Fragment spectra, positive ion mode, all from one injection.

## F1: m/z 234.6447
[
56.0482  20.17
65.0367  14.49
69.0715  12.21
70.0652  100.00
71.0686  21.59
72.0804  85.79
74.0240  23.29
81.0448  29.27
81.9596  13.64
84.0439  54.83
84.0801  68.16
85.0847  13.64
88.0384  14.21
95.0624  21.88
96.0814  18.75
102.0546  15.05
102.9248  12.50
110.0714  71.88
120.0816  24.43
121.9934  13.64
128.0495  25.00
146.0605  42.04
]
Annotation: No confident match or formula. Retention 2.9 min.

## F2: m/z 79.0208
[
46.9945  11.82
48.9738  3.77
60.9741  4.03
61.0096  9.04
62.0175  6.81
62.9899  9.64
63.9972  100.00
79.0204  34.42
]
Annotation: [M+H]+ of C2H6OS, probably Dimethyl sulfoxide, C[S+](C)[O-]. Confidence 0.78. Retention 3.3 min.
Ranked candidates for C2H6OS [M+H]+: Dimethyl sulfoxide, C[S+](C)[O-]: 78%; something else: 22%
Peaks: 46.9945 = CH3S+; 62.9899 = CH3OS+; 79.0204 = precursor

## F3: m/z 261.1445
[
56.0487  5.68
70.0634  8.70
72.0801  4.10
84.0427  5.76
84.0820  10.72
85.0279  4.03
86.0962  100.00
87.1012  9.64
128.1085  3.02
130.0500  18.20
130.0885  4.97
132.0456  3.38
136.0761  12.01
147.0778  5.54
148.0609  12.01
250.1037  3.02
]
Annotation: Tentatively Leu-Glu, CC(C)CC(N)C(=O)NC(CCC(=O)O)C(=O)O or a related isomer (C11H20N2O5, [M+H]+). Class: Carboxylic acids and derivatives. A better scan would help confirm this. Confidence 0.54. Retention 2.9 min.
Ranked candidates for C11H20N2O5 [M+H]+: Leu-Glu, CC(C)CC(N)C(=O)NC(CCC(=O)O)C(=O)O: 8%; gamma-Glutamylleucine, CC(C)CC(NC(=O)CCC(N)C(=O)O)C(=O)O: 3%; something else: 89%
Peaks: 56.0487 = C3H6N+; 72.0801 = C4H10N+; 85.0279 = C4H5O2+; 86.0962 = C5H12N+; 130.0500 = C5H8NO3+; 136.0761 = C8H10NO+; 148.0609 = C5H10NO4+

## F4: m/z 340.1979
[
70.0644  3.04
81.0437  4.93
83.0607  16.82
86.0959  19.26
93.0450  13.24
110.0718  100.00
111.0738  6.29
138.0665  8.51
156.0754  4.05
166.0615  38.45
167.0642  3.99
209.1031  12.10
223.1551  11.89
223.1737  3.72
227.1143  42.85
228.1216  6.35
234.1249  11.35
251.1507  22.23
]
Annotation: Tentatively CCC(C)C(N)C(=O)NC(Cc1cnc[nH]1)C(=O)NC(C)C(=O)O or a related isomer (C15H25N5O4, [M+H]+). Class: Polypeptides. Confidence 0.52. Retention 3.1 min.
Ranked candidates for C15H25N5O4 [M+H]+: CCC(C)C(N)C(=O)NC(Cc1cnc[nH]1)C(=O)NC(C)C(=O)O: 46%; CC(C)CC(N)C(=O)NC(Cc1cnc[nH]1)C(=O)NC(C)C(=O)O: 4%; something else: 50%
Peaks: 83.0607 = C4H7N2+; 86.0959 = C5H12N+; 93.0450 = C5H5N2+; 110.0718 = C5H8N3+; 138.0665 = C6H8N3O+; 166.0615 = C7H8N3O2+; 209.1031 = C9H13N4O2+; 223.1551 = C11H19N4O+; 227.1143 = C9H15N4O3+; 234.1249 = C12H16N3O2+; 251.1507 = C12H19N4O2+

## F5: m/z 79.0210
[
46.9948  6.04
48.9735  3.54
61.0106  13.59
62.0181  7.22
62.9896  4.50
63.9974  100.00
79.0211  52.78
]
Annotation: [M+H]+ of C2H6OS, probably Dimethyl sulfoxide, C[S+](C)[O-]. Confidence 0.78. Retention 3.1 min.
Ranked candidates for C2H6OS [M+H]+: Dimethyl sulfoxide, C[S+](C)[O-]: 78%; something else: 22%
Peaks: 46.9948 = CH3S+; 61.0106 = C2H5S+; 62.9896 = CH3OS+; 79.0211 = precursor

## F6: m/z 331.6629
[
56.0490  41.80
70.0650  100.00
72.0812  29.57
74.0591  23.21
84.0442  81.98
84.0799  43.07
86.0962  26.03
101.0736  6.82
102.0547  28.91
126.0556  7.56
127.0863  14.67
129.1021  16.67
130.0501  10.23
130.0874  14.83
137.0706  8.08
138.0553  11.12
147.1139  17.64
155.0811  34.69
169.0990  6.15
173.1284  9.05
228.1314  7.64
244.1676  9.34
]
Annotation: Fragments with one fitting formula: 130.0501 C5H8NO3+, 129.1021 C6H13N2O+, 126.0556 C6H8NO2+, 102.0547 C4H8NO2+, 86.0962 C5H12N+, 84.0442 C4H6NO+, 72.0812 C4H10N+, 70.0650 C4H8N+, 56.0490 C3H6N+. Possible markers: 86.0962 (leucine or isoleucine immonium), 84.0442 (glutamate or glutamine fragment), 70.0650 (proline immonium). Retention 3.2 min.

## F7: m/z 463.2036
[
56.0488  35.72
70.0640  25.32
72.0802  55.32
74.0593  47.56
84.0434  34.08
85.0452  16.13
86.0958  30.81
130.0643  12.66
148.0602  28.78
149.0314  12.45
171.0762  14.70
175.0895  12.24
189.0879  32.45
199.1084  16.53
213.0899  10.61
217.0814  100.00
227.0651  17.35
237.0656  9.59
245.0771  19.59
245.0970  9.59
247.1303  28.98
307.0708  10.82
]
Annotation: Best ion formula, uncertain: C18H31N4O10+. Confidence 0.64. Retention 3.0 min.
Ranked candidates for C18H30N4O10 [M+H]+: CC(C)C(NC(=O)C(CC(=O)O)NC(=O)C(CO)N(C)C(=O)C(N)CCC(=O)O)C(=O)O: 10%; CC(C)C(NC(=O)C(CC(=O)O)N(C)C(=O)C(CO)NC(=O)C(N)CCC(=O)O)C(=O)O: 9%; CC(C)C(NC(=O)C(CCC(=O)O)NC(=O)C(N)CO)C(=O)NC(CCC(=O)O)C(=O)O (in silico): 3%; something else: 78%
Peaks: 56.0488 = C3H6N+; 72.0802 = C4H10N+; 74.0593 = C3H8NO+; 86.0958 = C5H12N+; 148.0602 = C5H10NO4+; 171.0762 = C7H11N2O3+; 189.0879 = C7H13N2O4+; 199.1084 = C9H15N2O3+; 213.0899 = C12H11N3O+•; 217.0814 = C8H13N2O5+; 237.0656 = C14H9N2O2+; 245.0771 = C9H13N2O6+; 247.1303 = C10H19N2O5+

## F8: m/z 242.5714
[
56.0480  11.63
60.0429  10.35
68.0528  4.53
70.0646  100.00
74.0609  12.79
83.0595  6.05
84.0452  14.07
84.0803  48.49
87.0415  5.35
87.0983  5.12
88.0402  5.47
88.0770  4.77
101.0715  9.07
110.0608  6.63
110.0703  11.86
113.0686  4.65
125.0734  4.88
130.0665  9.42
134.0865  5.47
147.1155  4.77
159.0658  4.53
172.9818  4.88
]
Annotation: Unknown. Retention 3.4 min.

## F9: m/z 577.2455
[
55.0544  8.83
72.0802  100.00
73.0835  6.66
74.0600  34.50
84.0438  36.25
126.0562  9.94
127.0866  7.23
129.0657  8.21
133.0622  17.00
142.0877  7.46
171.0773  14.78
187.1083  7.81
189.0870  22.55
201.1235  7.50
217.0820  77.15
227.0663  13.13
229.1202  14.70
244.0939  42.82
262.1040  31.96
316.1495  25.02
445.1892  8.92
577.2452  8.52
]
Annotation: Likely formula C22H36N6O12 ([M+H]+, ion C22H37N6O12+). Confidence 0.89. Retention 2.9 min.
Ranked candidates for C22H36N6O12 [M+H]+: CC(C)C(NC(=O)C(CC(=O)O)NC(=O)C(N)C(C)O)C(=O)NC(CCC(=O)O)C(=O)NC(CC(N)=O)C(=O)O (in silico): 10%; something else: 90%
Peaks: 55.0544 = C4H7+; 72.0802 = C4H10N+; 74.0600 = C3H8NO+; 84.0438 = C4H6NO+; 127.0866 = C6H11N2O+; 129.0657 = C5H9N2O2+; 171.0773 = C7H11N2O3+; 187.1083 = C8H15N2O3+; 189.0870 = C7H13N2O4+; 201.1235 = C9H17N2O3+; 217.0820 = C8H13N2O5+; 227.0663 = C9H11N2O5+; 229.1202 = C11H13N6+; 244.0939 = C9H14N3O5+; 262.1040 = C9H16N3O6+; 445.1892 = C13H29N6O11+; 577.2452 = precursor

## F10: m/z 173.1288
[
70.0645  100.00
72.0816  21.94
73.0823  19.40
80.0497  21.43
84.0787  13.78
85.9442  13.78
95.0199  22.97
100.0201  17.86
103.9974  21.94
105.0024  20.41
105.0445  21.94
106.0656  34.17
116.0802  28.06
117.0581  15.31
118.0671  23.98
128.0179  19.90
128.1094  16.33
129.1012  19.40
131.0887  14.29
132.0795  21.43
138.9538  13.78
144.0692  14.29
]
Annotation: Likely formula C8H16N2O2 ([M+H]+, ion C8H17N2O2+). Retention 3.4 min.

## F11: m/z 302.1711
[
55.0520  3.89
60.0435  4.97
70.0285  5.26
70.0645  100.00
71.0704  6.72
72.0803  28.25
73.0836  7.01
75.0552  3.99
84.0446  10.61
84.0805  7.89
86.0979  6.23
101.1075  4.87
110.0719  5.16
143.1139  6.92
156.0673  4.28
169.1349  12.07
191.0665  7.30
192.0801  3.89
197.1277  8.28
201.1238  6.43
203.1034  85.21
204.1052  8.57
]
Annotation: Tentatively Val-Pro-Ser, CC(C)C(N)C(=O)N1CCCC1C(=O)NC(CO)C(=O)O or a related isomer (C13H23N3O5, [M+H]+). Class: Polypeptides. Confidence 0.55. Retention 3.3 min.
Ranked candidates for C13H23N3O5 [M+H]+: Val-Pro-Ser, CC(C)C(N)C(=O)N1CCCC1C(=O)NC(CO)C(=O)O: 55%; something else: 45%
Peaks: 60.0435 = C2H6NO+; 70.0285 = C3H4NO+; 70.0645 = C4H8N+; 72.0803 = C4H10N+; 84.0446 = C4H6NO+; 84.0805 = C5H10N+; 101.1075 = C5H13N2+; 110.0719 = C5H8N3+; 191.0665 = C6H11N2O5+; 201.1238 = C9H17N2O3+; 203.1034 = C8H15N2O4+

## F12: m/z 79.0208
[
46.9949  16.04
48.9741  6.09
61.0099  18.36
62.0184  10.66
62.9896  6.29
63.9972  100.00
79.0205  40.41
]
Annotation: [M+H]+ of C2H6OS, probably Dimethyl sulfoxide, C[S+](C)[O-]. Confidence 0.78. Retention 3.1 min.
Ranked candidates for C2H6OS [M+H]+: Dimethyl sulfoxide, C[S+](C)[O-]: 78%; something else: 22%
Peaks: 46.9949 = CH3S+; 48.9741 = HOS+; 61.0099 = C2H5S+; 62.9896 = CH3OS+; 79.0205 = precursor

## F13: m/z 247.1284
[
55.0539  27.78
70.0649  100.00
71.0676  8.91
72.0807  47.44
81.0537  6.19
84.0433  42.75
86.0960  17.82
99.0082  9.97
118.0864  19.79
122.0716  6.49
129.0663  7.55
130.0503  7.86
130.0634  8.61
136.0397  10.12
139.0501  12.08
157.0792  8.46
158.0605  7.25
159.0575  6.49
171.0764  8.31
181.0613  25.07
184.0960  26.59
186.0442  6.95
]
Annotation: Likely formula C10H18N2O5 ([M+H]+, ion C10H19N2O5+). Class: Carboxylic acids and derivatives. A better scan would help confirm this. Confidence 0.73. Retention 3.4 min.
Ranked candidates for C10H18N2O5 [M+H]+: gamma-glutamylvaline, CC(C)C(NC(=O)CCC(N)C(=O)O)C(=O)O: 27%; 2-amino-5-[[(1S)-1-carboxybutyl]amino]-5-oxopentanoic acid, CCCC(NC(=O)CCC(N)C(=O)O)C(=O)O: 16%; H-glu-val-oh, CC(C)C(NC(=O)C(N)CCC(=O)O)C(=O)O: 3%; something else: 54%
Peaks: 55.0539 = C4H7+; 70.0649 = C4H8N+; 72.0807 = C4H10N+; 86.0960 = C5H12N+; 99.0082 = C4H3O3+; 118.0864 = C5H12NO2+; 129.0663 = C5H9N2O2+; 130.0503 = C5H8NO3+; 136.0397 = C7H6NO2+; 158.0605 = C10H8NO+; 171.0764 = C7H11N2O3+; 181.0613 = C8H9N2O3+

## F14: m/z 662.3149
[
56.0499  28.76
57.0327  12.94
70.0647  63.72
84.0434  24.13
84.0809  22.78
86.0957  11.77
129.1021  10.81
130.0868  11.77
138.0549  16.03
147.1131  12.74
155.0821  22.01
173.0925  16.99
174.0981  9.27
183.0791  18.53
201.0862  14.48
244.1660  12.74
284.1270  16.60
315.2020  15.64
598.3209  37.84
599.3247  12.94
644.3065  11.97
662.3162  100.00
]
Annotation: Best ion formula, uncertain: C30H44N7O10+. This spectrum alone may not be enough to confirm it. Confidence 0.63. Retention 3.2 min.
Peaks: 56.0499 = C3H6N+; 57.0327 = C3H5O+; 70.0647 = C4H8N+; 84.0809 = C5H10N+; 86.0957 = C5H12N+; 129.1021 = C6H13N2O+; 130.0868 = C6H12NO2+; 138.0549 = C7H8NO2+; 147.1131 = C6H15N2O2+; 155.0821 = C7H11N2O2+; 173.0925 = C7H13N2O3+; 174.0981 = C5H12N5O2+; 183.0791 = C11H9N3+•; 201.0862 = C6H11N5O3+•; 244.1660 = C11H22N3O3+; 644.3065 = C30H42N7O9+; 662.3162 = precursor

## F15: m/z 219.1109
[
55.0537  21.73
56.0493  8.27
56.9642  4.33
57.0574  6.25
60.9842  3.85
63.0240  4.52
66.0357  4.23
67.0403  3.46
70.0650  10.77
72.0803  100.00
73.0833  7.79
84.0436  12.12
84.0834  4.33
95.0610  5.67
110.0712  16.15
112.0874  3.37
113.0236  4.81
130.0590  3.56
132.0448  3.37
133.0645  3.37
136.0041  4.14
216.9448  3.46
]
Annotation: Fragments with one fitting formula: 110.0712 C5H8N3+, 95.0610 C5H7N2+, 72.0803 C4H10N+, 70.0650 C4H8N+, 56.0493 C3H6N+, 55.0537 C4H7+. Possible markers: 110.0712 (histidine immonium). Retention 3.3 min.

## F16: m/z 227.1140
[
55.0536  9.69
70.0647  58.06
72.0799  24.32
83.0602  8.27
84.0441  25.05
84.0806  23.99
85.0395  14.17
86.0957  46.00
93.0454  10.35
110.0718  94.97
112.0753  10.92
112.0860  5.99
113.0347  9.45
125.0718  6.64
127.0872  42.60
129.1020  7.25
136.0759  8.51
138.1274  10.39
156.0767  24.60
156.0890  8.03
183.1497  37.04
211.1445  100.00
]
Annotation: Likely formula C9H14N4O3 ([M+H]+, ion C9H15N4O3+). Class: Carboxylic acids and derivatives. Confidence 0.93. Retention 3.2 min.
Peaks: 55.0536 = C4H7+; 70.0647 = C4H8N+; 72.0799 = C4H10N+; 83.0602 = C4H7N2+; 84.0441 = C4H6NO+; 84.0806 = C5H10N+; 85.0395 = C3H5N2O+; 86.0957 = C5H12N+; 93.0454 = C5H5N2+; 110.0718 = C5H8N3+; 113.0347 = C4H5N2O2+; 125.0718 = C6H9N2O+; 127.0872 = C6H11N2O+; 129.1020 = C6H13N2O+; 136.0759 = C8H10NO+; 156.0767 = C6H10N3O2+

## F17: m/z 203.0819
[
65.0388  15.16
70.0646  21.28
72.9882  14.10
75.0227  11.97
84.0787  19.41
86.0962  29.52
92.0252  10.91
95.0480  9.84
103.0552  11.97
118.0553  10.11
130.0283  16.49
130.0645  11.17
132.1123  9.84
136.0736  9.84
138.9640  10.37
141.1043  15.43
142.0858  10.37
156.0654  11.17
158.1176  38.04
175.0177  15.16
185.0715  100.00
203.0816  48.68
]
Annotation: The ion is C11H11N2O2+. Possibly formed in the source. Retention 3.0 min.

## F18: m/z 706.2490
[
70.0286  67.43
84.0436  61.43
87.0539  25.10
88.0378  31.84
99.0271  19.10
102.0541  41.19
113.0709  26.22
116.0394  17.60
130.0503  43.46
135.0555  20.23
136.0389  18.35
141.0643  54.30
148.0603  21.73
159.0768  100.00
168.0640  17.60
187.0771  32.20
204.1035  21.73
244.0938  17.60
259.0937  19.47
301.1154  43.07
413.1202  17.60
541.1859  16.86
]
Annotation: Fragments with one fitting formula: 159.0768 C6H11N2O3+, 130.0503 C5H8NO3+, 113.0709 C5H9N2O+, 70.0286 C3H4NO+. Retention 3.1 min.

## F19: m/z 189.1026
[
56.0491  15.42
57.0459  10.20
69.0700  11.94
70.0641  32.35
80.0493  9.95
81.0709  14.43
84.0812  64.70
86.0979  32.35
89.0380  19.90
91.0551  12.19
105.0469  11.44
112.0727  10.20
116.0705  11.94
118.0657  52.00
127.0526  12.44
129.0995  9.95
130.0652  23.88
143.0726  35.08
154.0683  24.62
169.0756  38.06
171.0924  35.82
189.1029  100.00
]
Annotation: Likely formula C11H12N2O ([M+H]+, ion C11H13N2O+). Confidence 0.87. Retention 3.4 min.
Ranked candidates for C11H12N2O [M+H]+: Antipyrine, Cc1cc(=O)n(-c2ccccc2)n1C: 16%; OC1CC2=Nc3ccccc3CN2C1 (in silico): 4%; something else: 80%
Peaks: 56.0491 = C3H6N+; 69.0700 = C5H9+; 80.0493 = C5H6N+; 81.0709 = C6H9+; 84.0812 = C5H10N+; 89.0380 = C7H5+; 91.0551 = C7H7+; 118.0657 = C8H8N+; 130.0652 = C9H8N+; 143.0726 = C10H9N+•; 171.0924 = C11H11N2+; 189.1029 = precursor

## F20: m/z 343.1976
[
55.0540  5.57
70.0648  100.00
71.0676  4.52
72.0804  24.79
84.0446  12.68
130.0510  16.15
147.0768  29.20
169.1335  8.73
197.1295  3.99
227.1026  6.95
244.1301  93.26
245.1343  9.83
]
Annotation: Tentatively Val-Pro-Gln, CC(C)C(N)C(=O)N1CCCC1C(=O)NC(CCC(N)=O)C(=O)O or a related isomer (C15H26N4O5, [M+H]+). Class: Carboxylic acids and derivatives. Confidence 0.60. Retention 3.3 min.
Ranked candidates for C15H26N4O5 [M+H]+: Val-Pro-Gln, CC(C)C(N)C(=O)N1CCCC1C(=O)NC(CCC(N)=O)C(=O)O: 60%; something else: 40%
Peaks: 55.0540 = C4H7+; 70.0648 = C4H8N+; 72.0804 = C4H10N+; 84.0446 = C4H6NO+; 130.0510 = C5H8NO3+; 147.0768 = C5H11N2O3+; 169.1335 = C9H17N2O+; 227.1026 = C10H15N2O4+; 244.1301 = C10H18N3O4+

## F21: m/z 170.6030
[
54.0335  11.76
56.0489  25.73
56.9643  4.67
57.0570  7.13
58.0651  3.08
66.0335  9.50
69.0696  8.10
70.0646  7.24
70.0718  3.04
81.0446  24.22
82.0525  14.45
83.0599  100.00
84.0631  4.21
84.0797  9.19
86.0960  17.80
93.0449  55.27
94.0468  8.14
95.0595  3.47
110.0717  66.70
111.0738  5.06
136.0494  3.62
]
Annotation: No annotation. Retention 3.1 min.

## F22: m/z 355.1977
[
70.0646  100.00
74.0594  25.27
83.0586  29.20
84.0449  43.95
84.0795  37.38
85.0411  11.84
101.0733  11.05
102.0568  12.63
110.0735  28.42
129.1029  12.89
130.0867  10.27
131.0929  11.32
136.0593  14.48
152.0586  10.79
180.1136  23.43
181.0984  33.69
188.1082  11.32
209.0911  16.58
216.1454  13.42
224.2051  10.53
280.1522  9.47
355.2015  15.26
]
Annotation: Tentatively PyroGlu-Pro-Lys, NCCCCC(NC(=O)C1CCCN1C(=O)C1CCC(=O)N1)C(=O)O or a related isomer (C16H26N4O5, [M+H]+). Confidence 0.58. Retention 2.9 min.
Ranked candidates for C16H26N4O5 [M+H]+: PyroGlu-Pro-Lys, NCCCCC(NC(=O)C1CCCN1C(=O)C1CCC(=O)N1)C(=O)O: 41%; C=CC(=O)NCC(=O)N1CCCC1C(=O)NC(CCCCN)C(=O)O (in silico): 3%; something else: 56%
Peaks: 70.0646 = C4H8N+; 74.0594 = C3H8NO+; 84.0449 = C4H6NO+; 129.1029 = C6H13N2O+; 130.0867 = C6H12NO2+; 131.0929 = C4H11N4O+; 152.0586 = C7H8N2O2+•; 180.1136 = C9H14N3O+; 181.0984 = C9H13N2O2+; 188.1082 = C12H14NO+; 355.2015 = precursor

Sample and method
Organism or sample type: Pseudomonas aeruginosa
Instrument: timsTOF Pro
Preparation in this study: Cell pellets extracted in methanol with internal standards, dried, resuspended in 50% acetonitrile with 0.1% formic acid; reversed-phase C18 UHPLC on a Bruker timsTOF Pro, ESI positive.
Extract: methanol
Material: bacterial cell pellet
Method: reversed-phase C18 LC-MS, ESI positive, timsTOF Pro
Strain: isolate MHH16563
Medium: LB medium
Time: grown to OD600 about 2
Data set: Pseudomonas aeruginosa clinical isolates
